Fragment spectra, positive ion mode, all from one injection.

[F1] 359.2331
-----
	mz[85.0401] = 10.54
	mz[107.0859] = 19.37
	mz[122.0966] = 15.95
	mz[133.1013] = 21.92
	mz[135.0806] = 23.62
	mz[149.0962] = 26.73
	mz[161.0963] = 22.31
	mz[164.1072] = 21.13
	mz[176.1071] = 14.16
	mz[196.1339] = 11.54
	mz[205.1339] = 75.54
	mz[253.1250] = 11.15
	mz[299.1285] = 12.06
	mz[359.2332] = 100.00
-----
Composition C21H31N2O3+; not identified further. This scan alone may not settle the call. Eluted at 332 s.
Peaks:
85.0401 = C3H5N2O+
107.0859 = C8H11+
122.0966 = C8H12N+
133.1013 = C10H13+
135.0806 = C9H11O+
149.0962 = C10H13O+
161.0963 = C11H13O+
164.1072 = C10H14NO+
176.1071 = C11H14NO+
196.1339 = C11H18NO2+
205.1339 = C12H17N2O+
359.2332 = C21H31N2O3+ precursor

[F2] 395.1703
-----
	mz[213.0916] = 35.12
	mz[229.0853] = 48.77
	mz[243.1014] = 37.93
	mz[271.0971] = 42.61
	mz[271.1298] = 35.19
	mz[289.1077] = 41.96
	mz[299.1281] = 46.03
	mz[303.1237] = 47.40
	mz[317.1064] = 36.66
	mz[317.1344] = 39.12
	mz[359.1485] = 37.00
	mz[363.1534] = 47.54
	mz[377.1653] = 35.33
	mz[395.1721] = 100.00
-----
Ion C20H27O8+, likely [M+H]+ of C20H26O8; structure open. Eluted at 335 s.
Peaks:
213.0916 = C14H13O2+
243.1014 = C15H15O3+
289.1077 = C16H17O5+
299.1281 = C18H19O4+
303.1237 = C17H19O5+
395.1721 = C20H27O8+ precursor

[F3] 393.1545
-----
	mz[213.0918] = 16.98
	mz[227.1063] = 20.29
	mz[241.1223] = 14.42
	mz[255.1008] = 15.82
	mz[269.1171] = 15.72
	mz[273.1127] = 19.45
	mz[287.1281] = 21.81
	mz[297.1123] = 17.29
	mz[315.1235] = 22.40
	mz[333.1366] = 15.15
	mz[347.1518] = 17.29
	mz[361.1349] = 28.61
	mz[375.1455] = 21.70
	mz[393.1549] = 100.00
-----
Ion C20H25O8+, likely [M+H]+ of C20H24O8; structure open. Eluted at 335 s.
Peaks:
213.0918 = C14H13O2+
241.1223 = C16H17O2+
273.1127 = C16H17O4+
287.1281 = C17H19O4+
297.1123 = C18H17O4+
315.1235 = C18H19O5+
375.1455 = C20H23O7+
393.1549 = C20H25O8+ precursor

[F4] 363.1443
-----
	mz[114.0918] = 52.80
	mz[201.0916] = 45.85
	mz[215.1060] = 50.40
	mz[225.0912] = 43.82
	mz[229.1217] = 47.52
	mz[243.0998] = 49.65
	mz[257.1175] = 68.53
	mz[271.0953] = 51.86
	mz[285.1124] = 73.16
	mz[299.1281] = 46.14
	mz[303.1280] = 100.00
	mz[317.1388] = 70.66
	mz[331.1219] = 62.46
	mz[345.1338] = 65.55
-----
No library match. No formula scored well. Precursor loses H2O to 345.1338, CH2O2 to 317.1388, CH2O2 + H2O to 299.1281, C6H10O5 to 201.0916. Low-mass fragments fit 114.0918 C6H12NO+. Eluted at 336 s.

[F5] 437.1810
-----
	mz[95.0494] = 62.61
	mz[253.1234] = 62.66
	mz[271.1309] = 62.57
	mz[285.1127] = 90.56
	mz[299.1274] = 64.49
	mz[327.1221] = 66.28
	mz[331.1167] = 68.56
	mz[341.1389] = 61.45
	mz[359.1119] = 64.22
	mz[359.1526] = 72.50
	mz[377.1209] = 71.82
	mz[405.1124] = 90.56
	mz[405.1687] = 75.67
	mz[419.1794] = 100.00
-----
Ion formula probably C22H29O9+. This scan alone may not settle the call. Eluted at 336 s.

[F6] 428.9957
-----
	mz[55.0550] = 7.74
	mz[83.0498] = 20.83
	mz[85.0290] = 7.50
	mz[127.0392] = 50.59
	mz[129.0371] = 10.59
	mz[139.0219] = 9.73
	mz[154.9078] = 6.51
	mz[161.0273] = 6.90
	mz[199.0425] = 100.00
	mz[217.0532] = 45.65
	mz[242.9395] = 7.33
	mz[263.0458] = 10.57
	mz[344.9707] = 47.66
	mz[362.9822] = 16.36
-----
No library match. No formula scored well. Low-mass fragments fit 127.0392 C6H7O3+, 85.0290 C4H5O2+, 83.0498 C5H7O+. Eluted at 337 s.

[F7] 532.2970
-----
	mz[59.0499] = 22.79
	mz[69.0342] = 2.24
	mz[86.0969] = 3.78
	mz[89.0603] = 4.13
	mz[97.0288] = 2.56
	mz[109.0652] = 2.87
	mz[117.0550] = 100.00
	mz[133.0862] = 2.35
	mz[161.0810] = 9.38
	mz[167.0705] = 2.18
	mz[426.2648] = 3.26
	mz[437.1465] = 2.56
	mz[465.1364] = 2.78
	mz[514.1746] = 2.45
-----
Likely COC(=O)COCCOCCOCCOCCOCCOCCOCCOCCOCC(=O)OC (C22H42O13, [M+NH4]+). Class: Carboxylic acids and derivatives. Eluted at 340 s.
Ranked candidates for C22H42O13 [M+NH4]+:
71% COC(=O)COCCOCCOCCOCCOCCOCCOCCOCCOCC(=O)OC
3% O=C(O)CCOCCOCCOCCOCCOCCOCCOCCOCCOCCC(=O)O
26% other
Peaks:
59.0499 = C3H7O+
89.0603 = C4H9O2+
117.0550 = C5H9O3+ (*CCOCC(=O)OC)
161.0810 = C7H13O4+ (*CCOCCOCC(=O)OC)

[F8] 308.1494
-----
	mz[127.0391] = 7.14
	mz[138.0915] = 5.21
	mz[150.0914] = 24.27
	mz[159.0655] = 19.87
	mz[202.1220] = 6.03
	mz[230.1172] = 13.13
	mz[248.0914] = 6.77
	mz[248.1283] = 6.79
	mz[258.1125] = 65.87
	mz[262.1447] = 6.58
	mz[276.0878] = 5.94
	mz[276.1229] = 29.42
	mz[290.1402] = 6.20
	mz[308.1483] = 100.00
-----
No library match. No formula scored well. Precursor loses CH4O to 276.1229, C2H4O2 to 248.1283. Low-mass fragments fit 159.0655 C7H11O4+, 150.0914 C9H12NO+, 138.0915 C8H12NO+, 127.0391 C6H7O3+. Eluted at 343 s.

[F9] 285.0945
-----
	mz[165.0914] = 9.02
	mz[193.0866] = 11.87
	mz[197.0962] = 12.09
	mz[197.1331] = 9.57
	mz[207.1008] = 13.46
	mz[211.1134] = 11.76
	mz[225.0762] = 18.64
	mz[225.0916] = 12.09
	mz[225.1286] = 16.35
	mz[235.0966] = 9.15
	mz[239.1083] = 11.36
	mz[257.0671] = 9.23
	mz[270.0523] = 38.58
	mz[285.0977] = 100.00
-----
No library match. No formula scored well. Eluted at 345 s.

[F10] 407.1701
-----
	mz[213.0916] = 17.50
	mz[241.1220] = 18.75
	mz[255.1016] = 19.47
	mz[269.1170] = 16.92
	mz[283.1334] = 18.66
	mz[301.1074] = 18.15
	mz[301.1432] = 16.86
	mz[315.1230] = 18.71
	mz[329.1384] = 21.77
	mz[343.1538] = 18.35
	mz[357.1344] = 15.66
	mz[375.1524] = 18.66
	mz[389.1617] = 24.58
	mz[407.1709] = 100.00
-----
Tentatively Ailantinol A, COC(=O)C(C)C1CC(=O)OC2CC3C(C)=CC(=O)C(O)C3(C)C3C(=O)OCC213 or a related isomer (C21H26O8, [M+H]+). Eluted at 346 s.
Ranked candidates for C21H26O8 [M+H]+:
14% Ailantinol A, COC(=O)C(C)C1CC(=O)OC2CC3C(C)=CC(=O)C(O)C3(C)C3C(=O)OCC213
86% other
Peaks:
213.0916 = C14H13O2+
255.1016 = C16H15O3+
283.1334 = C18H19O3+
301.1074 = C17H17O5+
315.1230 = C18H19O5+
357.1344 = C20H21O6+
389.1617 = C21H25O7+
407.1709 = C21H27O8+ precursor

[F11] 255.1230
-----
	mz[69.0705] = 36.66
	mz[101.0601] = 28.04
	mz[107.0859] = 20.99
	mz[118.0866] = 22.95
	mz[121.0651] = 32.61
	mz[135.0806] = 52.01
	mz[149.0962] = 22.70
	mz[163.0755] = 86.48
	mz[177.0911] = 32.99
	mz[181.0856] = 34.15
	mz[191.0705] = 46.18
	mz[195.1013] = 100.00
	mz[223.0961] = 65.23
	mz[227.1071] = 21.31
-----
Ion C13H19O5+, likely [M+H]+ of C13H18O5; structure open. Eluted at 348 s.
Peaks:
69.0705 = C5H9+
101.0601 = C5H9O2+
107.0859 = C8H11+
121.0651 = C8H9O+
135.0806 = C9H11O+
149.0962 = C10H13O+
163.0755 = C10H11O2+
177.0911 = C11H13O2+
181.0856 = C10H13O3+
191.0705 = C11H11O3+
195.1013 = C11H15O3+

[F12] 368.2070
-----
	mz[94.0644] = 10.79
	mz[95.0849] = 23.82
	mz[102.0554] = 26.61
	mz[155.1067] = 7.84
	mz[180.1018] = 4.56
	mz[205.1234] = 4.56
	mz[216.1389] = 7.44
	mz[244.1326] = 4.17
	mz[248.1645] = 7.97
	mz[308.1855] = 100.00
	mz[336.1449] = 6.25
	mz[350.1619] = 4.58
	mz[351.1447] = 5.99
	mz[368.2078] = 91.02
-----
Ion C19H30NO6+, likely [M+H]+ of C19H29NO6; structure open. Eluted at 348 s.

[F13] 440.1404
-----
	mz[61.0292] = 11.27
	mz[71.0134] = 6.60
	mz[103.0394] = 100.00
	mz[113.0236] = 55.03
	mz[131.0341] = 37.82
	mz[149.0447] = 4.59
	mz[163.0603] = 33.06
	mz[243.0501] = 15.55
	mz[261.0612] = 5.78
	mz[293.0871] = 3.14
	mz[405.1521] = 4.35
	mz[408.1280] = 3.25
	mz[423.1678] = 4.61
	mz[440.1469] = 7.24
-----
Ion C16H26NO13+, likely [M+NH4]+ of C16H22O13; structure open. Eluted at 350 s.
Peaks:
61.0292 = C2H5O2+
71.0134 = C3H3O2+
103.0394 = C4H7O3+
113.0236 = C5H5O3+
131.0341 = C5H7O4+
149.0447 = C5H9O5+
163.0603 = C6H11O5+
243.0501 = C10H11O7+
261.0612 = C10H13O8+

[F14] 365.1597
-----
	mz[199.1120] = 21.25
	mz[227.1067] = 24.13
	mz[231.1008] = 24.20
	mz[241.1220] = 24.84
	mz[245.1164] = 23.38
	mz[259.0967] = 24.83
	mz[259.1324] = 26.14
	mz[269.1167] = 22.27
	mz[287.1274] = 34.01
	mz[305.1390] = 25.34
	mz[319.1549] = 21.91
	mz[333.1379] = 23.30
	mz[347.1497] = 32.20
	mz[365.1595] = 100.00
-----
Ion C19H25O7+, likely [M+H]+ of C19H24O7; structure open. Eluted at 350 s.
Peaks:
199.1120 = C14H15O+
227.1067 = C15H15O2+
259.0967 = C15H15O4+
305.1390 = C17H21O5+
319.1549 = C18H23O5+
347.1497 = C19H23O6+
365.1595 = C19H25O7+ precursor

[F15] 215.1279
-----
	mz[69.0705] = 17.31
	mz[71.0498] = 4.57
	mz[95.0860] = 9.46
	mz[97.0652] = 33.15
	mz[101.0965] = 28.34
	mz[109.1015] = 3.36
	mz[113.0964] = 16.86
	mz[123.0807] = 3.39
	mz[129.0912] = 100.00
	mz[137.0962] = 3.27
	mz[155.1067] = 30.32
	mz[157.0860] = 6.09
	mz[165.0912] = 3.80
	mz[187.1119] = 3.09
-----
Ion C11H19O4+, likely [M+H]+ of C11H18O4; structure open. Eluted at 350 s.
Peaks:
69.0705 = C5H9+
71.0498 = C4H7O+
95.0860 = C7H11+
97.0652 = C6H9O+
101.0965 = C6H13O+
113.0964 = C7H13O+
129.0912 = C7H13O2+
155.1067 = C9H15O2+
157.0860 = C8H13O3+

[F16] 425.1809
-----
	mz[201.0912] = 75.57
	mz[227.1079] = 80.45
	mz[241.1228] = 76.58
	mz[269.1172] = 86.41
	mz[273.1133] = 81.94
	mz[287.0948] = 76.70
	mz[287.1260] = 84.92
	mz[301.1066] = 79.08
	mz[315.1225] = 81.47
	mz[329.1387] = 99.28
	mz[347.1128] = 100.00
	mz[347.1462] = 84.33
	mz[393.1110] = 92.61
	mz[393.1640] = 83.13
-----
Composition C21H29O9+; not identified further. This scan alone may not settle the call. Eluted at 352 s.
Peaks:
201.0912 = C13H13O2+
227.1079 = C15H15O2+
241.1228 = C16H17O2+
273.1133 = C16H17O4+
329.1387 = C19H21O5+
347.1128 = C18H19O7+

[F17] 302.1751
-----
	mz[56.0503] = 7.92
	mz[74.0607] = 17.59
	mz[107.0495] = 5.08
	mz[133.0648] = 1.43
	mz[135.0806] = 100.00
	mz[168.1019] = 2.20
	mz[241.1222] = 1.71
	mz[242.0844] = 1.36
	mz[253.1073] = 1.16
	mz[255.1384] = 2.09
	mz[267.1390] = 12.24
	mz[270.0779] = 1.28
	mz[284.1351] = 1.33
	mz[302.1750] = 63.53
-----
Tentatively 4-[2-[4-(3-amino-2-hydroxypropoxy)phenyl]propan-2-yl]phenol, CC(C)(c1ccc(O)cc1)c1ccc(OCC(O)CN)cc1 (C18H23NO3, [M+H]+). Class: Benzene and substituted derivatives. Eluted at 355 s.
Ranked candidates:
60% 4-[2-[4-(3-amino-2-hydroxypropoxy)phenyl]propan-2-yl]phenol, CC(C)(c1ccc(O)cc1)c1ccc(OCC(O)CN)cc1 as [M+H]+
3% 4-[2-[4-(oxiran-2-ylmethoxy)phenyl]propan-2-yl]phenol, CC(C)(c1ccc(O)cc1)c1ccc(OCC2CO2)cc1 as [M+NH4]+
37% other
Peaks:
56.0503 = C3H6N+
74.0607 = C3H8NO+
107.0495 = C7H7O+
135.0806 = C9H11O+
267.1390 = C18H19O2+
302.1750 = C18H24NO3+ precursor

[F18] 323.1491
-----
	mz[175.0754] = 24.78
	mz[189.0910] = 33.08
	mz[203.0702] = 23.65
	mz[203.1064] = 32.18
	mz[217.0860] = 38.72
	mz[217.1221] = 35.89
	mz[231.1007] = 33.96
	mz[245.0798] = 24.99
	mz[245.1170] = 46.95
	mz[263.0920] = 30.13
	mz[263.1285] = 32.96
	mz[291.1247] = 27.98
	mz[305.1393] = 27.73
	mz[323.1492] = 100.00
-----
Ion C17H23O6+, likely [M+H]+ of C17H22O6; structure open. Eluted at 358 s.
Peaks:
175.0754 = C11H11O2+
189.0910 = C12H13O2+
203.0702 = C12H11O3+
203.1064 = C13H15O2+
217.0860 = C13H13O3+
217.1221 = C14H17O2+
263.0920 = C14H15O5+
263.1285 = C15H19O4+
305.1393 = C17H21O5+
323.1492 = C17H23O6+ precursor

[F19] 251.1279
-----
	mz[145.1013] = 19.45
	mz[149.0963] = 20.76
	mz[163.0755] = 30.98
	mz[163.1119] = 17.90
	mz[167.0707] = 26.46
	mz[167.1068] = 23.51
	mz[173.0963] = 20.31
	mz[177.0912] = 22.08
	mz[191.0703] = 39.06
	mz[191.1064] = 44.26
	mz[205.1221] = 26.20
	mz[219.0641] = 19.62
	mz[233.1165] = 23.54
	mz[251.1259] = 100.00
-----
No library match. No formula scored well. Precursor loses CH2O2 to 205.1221, C2H4O2 to 191.1064. Low-mass fragments fit 173.0963 C12H13O+, 163.1119 C11H15O+, 149.0963 C10H13O+, 145.1013 C11H13+. Eluted at 361 s.

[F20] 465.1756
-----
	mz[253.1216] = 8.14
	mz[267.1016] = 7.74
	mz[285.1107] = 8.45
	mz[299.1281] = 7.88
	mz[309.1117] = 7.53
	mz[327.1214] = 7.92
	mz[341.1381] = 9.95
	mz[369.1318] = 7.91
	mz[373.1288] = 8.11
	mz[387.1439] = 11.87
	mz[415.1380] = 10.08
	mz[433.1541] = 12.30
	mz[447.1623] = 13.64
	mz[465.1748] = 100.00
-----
Ion formula probably C23H29O10+. Eluted at 361 s.

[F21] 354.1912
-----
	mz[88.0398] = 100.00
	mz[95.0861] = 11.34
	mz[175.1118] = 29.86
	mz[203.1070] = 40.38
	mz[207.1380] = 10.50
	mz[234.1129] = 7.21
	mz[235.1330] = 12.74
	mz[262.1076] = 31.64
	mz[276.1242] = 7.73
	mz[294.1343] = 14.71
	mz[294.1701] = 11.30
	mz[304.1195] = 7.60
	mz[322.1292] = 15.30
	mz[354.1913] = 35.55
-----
Ion C18H28NO6+, likely [M+H]+ of C18H27NO6; structure open. Class: Carboxylic acids and derivatives. Eluted at 362 s.
Peaks:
88.0398 = C3H6NO2+
95.0861 = C7H11+
175.1118 = C12H15O+
203.1070 = C13H15O2+
207.1380 = C13H19O2+
234.1129 = C13H16NO3+
235.1330 = C14H19O3+
276.1242 = C15H18NO4+
294.1343 = C15H20NO5+
294.1701 = C16H24NO4+
354.1913 = C18H28NO6+ precursor

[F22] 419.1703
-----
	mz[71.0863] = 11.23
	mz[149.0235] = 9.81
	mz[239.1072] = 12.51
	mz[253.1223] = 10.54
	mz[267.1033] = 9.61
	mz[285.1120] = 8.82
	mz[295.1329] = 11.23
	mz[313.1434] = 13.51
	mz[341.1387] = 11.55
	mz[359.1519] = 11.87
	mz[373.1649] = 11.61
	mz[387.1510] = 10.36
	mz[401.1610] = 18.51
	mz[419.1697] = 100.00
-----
Ion C22H27O8+, likely [M+H]+ of C22H26O8; structure open. Eluted at 362 s.
Peaks:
71.0863 = C5H11+
149.0235 = C8H5O3+
239.1072 = C16H15O2+
253.1223 = C17H17O2+
267.1033 = C17H15O3+
295.1329 = C19H19O3+
341.1387 = C20H21O5+
373.1649 = C21H25O6+
401.1610 = C22H25O7+
419.1697 = C22H27O8+ precursor

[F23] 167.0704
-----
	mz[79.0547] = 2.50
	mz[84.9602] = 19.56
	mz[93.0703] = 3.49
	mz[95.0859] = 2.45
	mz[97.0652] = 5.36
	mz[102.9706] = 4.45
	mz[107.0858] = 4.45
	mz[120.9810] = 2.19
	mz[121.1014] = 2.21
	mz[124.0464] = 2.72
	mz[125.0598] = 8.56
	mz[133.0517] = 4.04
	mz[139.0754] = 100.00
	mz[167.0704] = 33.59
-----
Ion formula probably C9H11O3+. Eluted at 363 s.
Ranked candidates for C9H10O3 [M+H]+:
27% 3,5-Dimethoxybenzaldehyde, COc1cc(C=O)cc(OC)c1
73% other
Peaks:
97.0652 = C6H9O+
125.0598 = C7H9O2+
139.0754 = C8H11O2+
167.0704 = C9H11O3+ precursor

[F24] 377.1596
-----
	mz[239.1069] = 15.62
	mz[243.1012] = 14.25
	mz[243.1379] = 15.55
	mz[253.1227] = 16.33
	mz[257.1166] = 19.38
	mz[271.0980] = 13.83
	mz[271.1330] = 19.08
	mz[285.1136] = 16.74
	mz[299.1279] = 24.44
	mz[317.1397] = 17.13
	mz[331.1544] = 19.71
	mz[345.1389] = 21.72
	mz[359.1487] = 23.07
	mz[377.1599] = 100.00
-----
Ion C20H25O7+, likely [M+H]+ of C20H24O7; structure open. Eluted at 365 s.
Peaks:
239.1069 = C16H15O2+
243.1379 = C16H19O2+
253.1227 = C17H17O2+
271.0980 = C16H15O4+
271.1330 = C17H19O3+
285.1136 = C17H17O4+
299.1279 = C18H19O4+
317.1397 = C18H21O5+
331.1544 = C19H23O5+
377.1599 = C20H25O7+ precursor

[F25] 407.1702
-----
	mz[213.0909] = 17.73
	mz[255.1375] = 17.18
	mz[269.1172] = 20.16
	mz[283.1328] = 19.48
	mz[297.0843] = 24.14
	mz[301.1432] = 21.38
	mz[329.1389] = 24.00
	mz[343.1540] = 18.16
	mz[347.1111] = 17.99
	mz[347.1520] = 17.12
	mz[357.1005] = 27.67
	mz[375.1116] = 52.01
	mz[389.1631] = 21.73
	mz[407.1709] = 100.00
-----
Ion C21H27O8+, likely [M+H]+ of C21H26O8; structure open. Eluted at 367 s.

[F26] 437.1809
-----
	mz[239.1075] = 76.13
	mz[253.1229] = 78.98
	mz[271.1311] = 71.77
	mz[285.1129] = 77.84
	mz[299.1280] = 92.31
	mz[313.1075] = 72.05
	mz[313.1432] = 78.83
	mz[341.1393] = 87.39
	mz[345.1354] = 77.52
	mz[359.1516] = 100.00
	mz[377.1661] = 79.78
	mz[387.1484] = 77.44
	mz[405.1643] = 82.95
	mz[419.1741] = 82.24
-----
Ion C22H29O9+, likely [M+H]+ of C22H28O9; structure open. Eluted at 367 s.
Peaks:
239.1075 = C16H15O2+
253.1229 = C17H17O2+
285.1129 = C17H17O4+
299.1280 = C18H19O4+
341.1393 = C20H21O5+
345.1354 = C19H21O6+

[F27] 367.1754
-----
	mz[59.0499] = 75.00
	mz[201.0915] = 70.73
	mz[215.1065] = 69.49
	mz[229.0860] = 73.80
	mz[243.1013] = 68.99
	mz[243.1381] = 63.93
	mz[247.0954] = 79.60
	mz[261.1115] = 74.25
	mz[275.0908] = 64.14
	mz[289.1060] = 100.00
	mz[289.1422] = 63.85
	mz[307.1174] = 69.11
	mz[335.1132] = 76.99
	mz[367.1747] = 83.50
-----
Composition C19H27O7+; not identified further. This scan alone may not settle the call. Eluted at 368 s.

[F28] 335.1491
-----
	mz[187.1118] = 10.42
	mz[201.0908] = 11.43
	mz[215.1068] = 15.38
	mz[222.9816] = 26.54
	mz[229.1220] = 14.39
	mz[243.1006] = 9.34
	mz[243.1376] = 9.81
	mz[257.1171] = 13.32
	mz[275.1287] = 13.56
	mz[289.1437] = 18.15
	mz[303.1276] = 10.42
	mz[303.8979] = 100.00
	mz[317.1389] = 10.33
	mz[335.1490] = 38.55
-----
Ion formula probably C18H23O6+. Eluted at 369 s.

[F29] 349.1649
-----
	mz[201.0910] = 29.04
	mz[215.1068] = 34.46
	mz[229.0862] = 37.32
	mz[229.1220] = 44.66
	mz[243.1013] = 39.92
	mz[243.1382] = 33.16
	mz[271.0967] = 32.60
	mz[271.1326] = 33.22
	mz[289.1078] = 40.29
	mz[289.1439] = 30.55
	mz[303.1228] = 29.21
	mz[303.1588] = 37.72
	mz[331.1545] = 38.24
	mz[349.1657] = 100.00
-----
Composition C19H25O6+; not identified further. Eluted at 370 s.
Peaks:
201.0910 = C13H13O2+
215.1068 = C14H15O2+
229.0862 = C14H13O3+
243.1382 = C16H19O2+
271.0967 = C16H15O4+
289.1078 = C16H17O5+
289.1439 = C17H21O4+
303.1228 = C17H19O5+
331.1545 = C19H23O5+
349.1657 = C19H25O6+ precursor

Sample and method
Source given for the study: dissolved organic matter
Mass spectrometer: Q Exactive Plus
Preparation in this study: Solid-phase extraction (PPL) of DOM; LC-MS/MS on Q Exactive Plus, positive mode, MS2 acquisition.
Study design: An interlaboratory study of dissolved organic matter (DOM) analysed by LC-MS/MS. Sample types appear to include a DOM extract (A), dilutions or mixtures with M (A5M, A15M, A45M), M alone, and a solid-phase extraction blank. Triplicate injections per sample.
Material: dissolved organic matter, PPL extract
Dataset: NIOZ data for DOM interlaboratory study
